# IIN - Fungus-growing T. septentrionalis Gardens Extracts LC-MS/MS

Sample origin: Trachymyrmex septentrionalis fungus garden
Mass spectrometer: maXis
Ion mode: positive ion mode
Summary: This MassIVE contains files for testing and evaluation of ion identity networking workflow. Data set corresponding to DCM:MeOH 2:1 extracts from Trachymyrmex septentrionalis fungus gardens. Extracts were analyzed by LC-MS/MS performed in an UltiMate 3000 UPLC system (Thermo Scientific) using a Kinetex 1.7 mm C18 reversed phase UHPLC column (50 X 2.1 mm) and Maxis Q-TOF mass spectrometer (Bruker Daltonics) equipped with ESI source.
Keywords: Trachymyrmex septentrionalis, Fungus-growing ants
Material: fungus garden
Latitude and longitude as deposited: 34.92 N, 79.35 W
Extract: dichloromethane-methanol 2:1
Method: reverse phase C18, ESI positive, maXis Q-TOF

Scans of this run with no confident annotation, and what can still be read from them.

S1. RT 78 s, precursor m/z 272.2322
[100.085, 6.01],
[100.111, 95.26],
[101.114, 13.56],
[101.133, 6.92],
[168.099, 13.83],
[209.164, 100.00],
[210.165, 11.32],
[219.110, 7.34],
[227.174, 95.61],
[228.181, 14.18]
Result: Losses from the precursor: C2H7N to 227.174. Small ions: 101.133 C7H17+, 100.111 C6H14N+. Tentative formulas, best first: C14H30N3O2+, score 0.18. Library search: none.

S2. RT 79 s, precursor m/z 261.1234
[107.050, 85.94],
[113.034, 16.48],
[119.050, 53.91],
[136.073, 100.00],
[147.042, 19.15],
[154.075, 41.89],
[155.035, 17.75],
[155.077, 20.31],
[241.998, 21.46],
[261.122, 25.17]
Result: The ion is C14H17N2O3+. Some main peaks are unassigned, so the spectrum may be mixed.

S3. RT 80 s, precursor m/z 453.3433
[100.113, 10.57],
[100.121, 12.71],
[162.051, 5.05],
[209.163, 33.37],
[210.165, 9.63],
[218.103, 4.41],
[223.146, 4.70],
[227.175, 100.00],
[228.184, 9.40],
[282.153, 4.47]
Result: Best ion formula, uncertain: C24H45N4O4+. Confidence 0.58.
Peak assignments: 227.175 = C12H23N2O2+ | 223.146 = C12H19N2O2+ | 209.163 = C12H21N2O+ | 162.051 = C4H8N3O4+ | 100.113 = C6H14N+

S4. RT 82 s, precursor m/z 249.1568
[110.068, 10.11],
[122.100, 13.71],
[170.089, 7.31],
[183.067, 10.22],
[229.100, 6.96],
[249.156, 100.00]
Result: The ion is C12H22N2NaO2+. Another ion of the same compound would help confirm this.

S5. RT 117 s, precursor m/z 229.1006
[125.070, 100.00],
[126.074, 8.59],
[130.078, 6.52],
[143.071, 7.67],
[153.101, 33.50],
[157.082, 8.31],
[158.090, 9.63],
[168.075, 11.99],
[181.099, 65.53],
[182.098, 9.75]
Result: The ion is C10H17N2O2S+. A better scan would help confirm this.

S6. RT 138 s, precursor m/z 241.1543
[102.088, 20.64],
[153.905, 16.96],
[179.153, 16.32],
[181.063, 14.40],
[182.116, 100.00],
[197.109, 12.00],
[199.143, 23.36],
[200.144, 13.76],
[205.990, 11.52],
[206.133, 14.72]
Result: C12H21N2O3+; most likely C12H20N2O3 as [M+H]+. No structure assigned. Confidence 0.73.
Peak assignments: 199.143 = C10H19N2O2+ (loss of C2H2O) | 182.116 = C10H16NO2+ (loss of C2H5NO) | 179.153 = C11H19N2+ (loss of CH2O3)

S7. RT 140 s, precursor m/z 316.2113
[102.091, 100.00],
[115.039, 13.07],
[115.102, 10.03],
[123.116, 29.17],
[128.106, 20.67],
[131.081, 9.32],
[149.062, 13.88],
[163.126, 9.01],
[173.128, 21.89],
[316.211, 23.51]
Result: Best ion formula, uncertain: C16H30NO5+. A better scan would help confirm this. Confidence 0.86.
Peak assignments: 316.211 = C16H30NO5+ (precursor) | 128.106 = C7H14NO+ | 123.116 = C9H15+ | 115.039 = C5H7O3+ | 102.091 = C5H12NO+

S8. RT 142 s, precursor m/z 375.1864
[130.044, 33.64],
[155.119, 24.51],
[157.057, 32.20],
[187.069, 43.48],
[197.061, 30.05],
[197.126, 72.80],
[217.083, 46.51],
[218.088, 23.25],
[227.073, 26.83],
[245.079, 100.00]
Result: Small ions: 155.119 C8H15N2O+. No formula scored well. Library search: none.

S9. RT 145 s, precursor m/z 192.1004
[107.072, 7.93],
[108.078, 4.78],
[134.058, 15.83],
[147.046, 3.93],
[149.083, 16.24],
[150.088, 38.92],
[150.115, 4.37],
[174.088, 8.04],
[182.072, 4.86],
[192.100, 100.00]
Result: The ion is C11H14NO2+. A better scan would help confirm this.

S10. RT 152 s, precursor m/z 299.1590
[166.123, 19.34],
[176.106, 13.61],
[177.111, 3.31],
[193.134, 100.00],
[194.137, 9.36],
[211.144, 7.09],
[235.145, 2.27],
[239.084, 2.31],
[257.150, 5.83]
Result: Tentative formulas, best first: C14H23N2O5+, score 0.85. Top candidate: [M+H]+ of C14H22N2O5. Assuming C14H23N2O5+: fragment formulas: 257.150 C12H21N2O4+, 211.144 C11H19N2O2+, 193.134 C11H17N2O+, 176.106 C11H14NO+, 166.123 C10H16NO+. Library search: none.

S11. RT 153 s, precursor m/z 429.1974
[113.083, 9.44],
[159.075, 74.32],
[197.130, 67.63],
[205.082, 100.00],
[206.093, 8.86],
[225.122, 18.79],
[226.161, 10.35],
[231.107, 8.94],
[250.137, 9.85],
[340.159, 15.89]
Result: No formula scored well. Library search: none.

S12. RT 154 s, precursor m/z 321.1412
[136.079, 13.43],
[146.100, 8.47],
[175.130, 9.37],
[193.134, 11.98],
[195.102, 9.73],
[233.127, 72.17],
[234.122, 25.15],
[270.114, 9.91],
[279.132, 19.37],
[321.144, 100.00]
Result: Losses from the precursor: C2H2O to 279.132. No formula scored well. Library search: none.

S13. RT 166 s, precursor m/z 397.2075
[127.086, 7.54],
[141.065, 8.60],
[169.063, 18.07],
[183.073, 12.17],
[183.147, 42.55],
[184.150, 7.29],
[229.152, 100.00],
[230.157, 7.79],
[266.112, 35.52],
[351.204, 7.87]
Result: Best ion formula, uncertain: C18H29N4O6+. This spectrum alone may not be enough to confirm it.

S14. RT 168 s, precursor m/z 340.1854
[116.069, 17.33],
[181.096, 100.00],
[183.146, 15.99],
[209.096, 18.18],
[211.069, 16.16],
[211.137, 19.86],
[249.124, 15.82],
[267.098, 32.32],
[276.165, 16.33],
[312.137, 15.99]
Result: Small ions: 116.069 C5H10NO2+. Tentative formulas, best first: C16H26N3O5+, score 0.08. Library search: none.

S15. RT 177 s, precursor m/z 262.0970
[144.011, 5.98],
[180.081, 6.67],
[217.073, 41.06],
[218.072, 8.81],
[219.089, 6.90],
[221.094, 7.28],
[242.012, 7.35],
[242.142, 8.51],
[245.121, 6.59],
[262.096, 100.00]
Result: Best ion formula, uncertain: C16H12N3O+. A better scan would help confirm this.

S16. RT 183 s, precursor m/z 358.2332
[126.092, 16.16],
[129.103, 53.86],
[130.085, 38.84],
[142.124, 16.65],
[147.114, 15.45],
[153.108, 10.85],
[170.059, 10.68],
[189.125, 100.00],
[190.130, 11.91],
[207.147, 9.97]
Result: Best ion formula, uncertain: C17H32N3O5+. Confidence 0.61.
Peak assignments: 207.147 = C12H19N2O+ | 189.125 = C8H17N2O3+ | 170.059 = C11H8NO+ | 142.124 = C8H16NO+ | 130.085 = C6H12NO2+ | 129.103 = C6H13N2O+ | 126.092 = C7H12NO+

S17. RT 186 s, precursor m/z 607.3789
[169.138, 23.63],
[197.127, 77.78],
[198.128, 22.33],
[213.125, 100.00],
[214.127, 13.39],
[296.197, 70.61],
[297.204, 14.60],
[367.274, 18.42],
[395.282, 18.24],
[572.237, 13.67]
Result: Tentatively CC(C)C(NC(=O)C1CCCN1)C(=O)NC(C(=O)NC(C(=O)N1CCCC1C(=O)N1CCCC1C(=O)O)C(C)C)C(C)C or a related isomer (C30H50N6O7, [M+H]+). Class: Polypeptides. A better scan would help confirm this. Confidence 0.59.
Structure candidates for C30H50N6O7 [M+H]+, most likely first: CC(C)C(NC(=O)C1CCCN1)C(=O)NC(C(=O)NC(C(=O)N1CCCC1C(=O)N1CCCC1C(=O)O)C(C)C)C(C)C 59% | CC(C)C(N)C(=O)N1CCCC1C(=O)NC(C(=O)NC(C(=O)N1CCCC1C(=O)N1CCCC1C(=O)O)C(C)C)C(C)C (in silico) 4% | something else 37%
Peak assignments: 367.274 = C24H35N2O+ | 296.197 = C15H26N3O3+ | 213.125 = C10H17N2O3+ | 197.127 = C10H17N2O2+

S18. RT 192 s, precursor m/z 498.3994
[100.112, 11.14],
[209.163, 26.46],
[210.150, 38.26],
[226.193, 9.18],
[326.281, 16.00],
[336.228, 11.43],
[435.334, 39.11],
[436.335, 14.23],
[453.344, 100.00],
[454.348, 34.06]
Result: Best ion formula, uncertain: C25H56NO8+. This spectrum alone may not be enough to confirm it. Confidence 0.69.
Peak assignments: 453.344 = C23H49O8+ (loss of C2H7N) | 435.334 = C23H47O7+ (loss of C2H9NO) | 210.150 = C12H20NO2+

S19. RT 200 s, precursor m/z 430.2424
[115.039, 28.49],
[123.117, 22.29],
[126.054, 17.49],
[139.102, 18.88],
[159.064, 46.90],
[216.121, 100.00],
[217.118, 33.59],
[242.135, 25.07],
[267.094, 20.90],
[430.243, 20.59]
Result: The ion is C21H36NO8+. A better scan would help confirm this.

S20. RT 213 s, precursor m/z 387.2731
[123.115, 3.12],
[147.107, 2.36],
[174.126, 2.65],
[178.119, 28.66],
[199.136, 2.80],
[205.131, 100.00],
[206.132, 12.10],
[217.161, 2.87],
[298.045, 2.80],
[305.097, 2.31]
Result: Best ion formula, uncertain: C20H36N4NaO2+. Confidence 0.78.
Peak assignments: 205.131 = C10H18N2NaO+ | 178.119 = C9H17NNaO+

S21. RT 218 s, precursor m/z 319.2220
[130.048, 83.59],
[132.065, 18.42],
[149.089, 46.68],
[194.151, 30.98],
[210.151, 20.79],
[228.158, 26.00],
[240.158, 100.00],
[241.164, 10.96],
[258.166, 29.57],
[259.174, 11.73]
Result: Losses from the precursor: C3H9NO2 to 228.158. Small ions: 132.065 C5H10NO3+. No formula scored well. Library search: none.

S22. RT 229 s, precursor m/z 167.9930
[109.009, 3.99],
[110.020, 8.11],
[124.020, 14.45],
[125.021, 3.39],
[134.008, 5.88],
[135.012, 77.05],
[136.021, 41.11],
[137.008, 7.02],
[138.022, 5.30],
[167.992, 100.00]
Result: C7H6NS2+; most likely C7H5NS2 as [M+H]+. No structure assigned. A better scan would help confirm this. Confidence 0.93.
Structure candidates for C7H5NS2 [M+H]+, most likely first: 2-Mercaptobenzothiazole, Sc1nc2ccccc2s1 44% | 1,2,4-benzodithiazine, C1=Nc2ccccc2SS1 3% | something else 53%
Peak assignments: 167.992 = C7H6NS2+ (precursor) | 136.021 = C7H6NS+ (loss of S)

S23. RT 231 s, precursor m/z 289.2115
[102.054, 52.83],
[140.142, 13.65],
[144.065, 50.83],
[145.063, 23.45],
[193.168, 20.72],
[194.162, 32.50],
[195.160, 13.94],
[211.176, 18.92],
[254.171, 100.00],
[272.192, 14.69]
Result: Small ions: 102.054 C4H8NO2+. No formula scored well. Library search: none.

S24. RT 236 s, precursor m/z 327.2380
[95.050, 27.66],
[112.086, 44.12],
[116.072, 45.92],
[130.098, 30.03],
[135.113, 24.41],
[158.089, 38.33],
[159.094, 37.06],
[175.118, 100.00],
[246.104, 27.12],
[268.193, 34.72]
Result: Small ions: 95.050 C6H7O+. No formula scored well. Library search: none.

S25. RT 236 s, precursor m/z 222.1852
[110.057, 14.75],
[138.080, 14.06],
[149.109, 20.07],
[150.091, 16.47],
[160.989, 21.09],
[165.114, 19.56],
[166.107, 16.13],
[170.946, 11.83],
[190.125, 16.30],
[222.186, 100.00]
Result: Best ion formula, uncertain: C14H24NO+.

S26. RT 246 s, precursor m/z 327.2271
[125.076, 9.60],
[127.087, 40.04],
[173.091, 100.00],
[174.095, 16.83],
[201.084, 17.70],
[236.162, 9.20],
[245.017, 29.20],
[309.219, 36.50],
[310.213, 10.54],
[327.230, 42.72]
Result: Best ion formula, uncertain: C17H31N2O4+. Confidence 0.58.
Peak assignments: 327.230 = C17H31N2O4+ (precursor) | 309.219 = C17H29N2O3+ (loss of H2O) | 173.091 = C7H13N2O3+ | 127.087 = C6H11N2O+

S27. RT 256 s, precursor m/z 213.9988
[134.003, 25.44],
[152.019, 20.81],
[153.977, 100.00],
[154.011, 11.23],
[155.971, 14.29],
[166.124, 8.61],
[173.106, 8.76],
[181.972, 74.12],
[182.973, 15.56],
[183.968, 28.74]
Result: Likely inorganic or metal-containing ion. A better scan would help confirm this. Confidence 0.77.

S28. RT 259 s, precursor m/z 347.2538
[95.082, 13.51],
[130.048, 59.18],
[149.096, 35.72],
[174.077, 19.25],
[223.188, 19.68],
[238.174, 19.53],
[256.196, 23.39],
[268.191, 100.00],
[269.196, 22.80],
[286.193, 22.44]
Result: No formula scored well. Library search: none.

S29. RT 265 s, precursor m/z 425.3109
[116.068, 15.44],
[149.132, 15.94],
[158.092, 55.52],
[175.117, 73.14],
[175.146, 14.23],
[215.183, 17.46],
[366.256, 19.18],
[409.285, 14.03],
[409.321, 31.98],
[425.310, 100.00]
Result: Best ion formula, uncertain: C22H41N4O4+. A better scan would help confirm this. Confidence 0.80.
Peak assignments: 425.310 = C22H41N4O4+ (precursor) | 158.092 = C6H12N3O2+ | 149.132 = C11H17+

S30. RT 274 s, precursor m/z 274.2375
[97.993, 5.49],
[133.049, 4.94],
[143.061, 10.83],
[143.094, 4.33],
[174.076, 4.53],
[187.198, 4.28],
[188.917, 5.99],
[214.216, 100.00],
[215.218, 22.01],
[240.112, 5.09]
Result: C15H32NO3+; most likely C15H31NO3 as [M+H]+. No structure assigned. Confidence 0.77.
Peak assignments: 214.216 = C13H28NO+ (loss of C2H4O2)
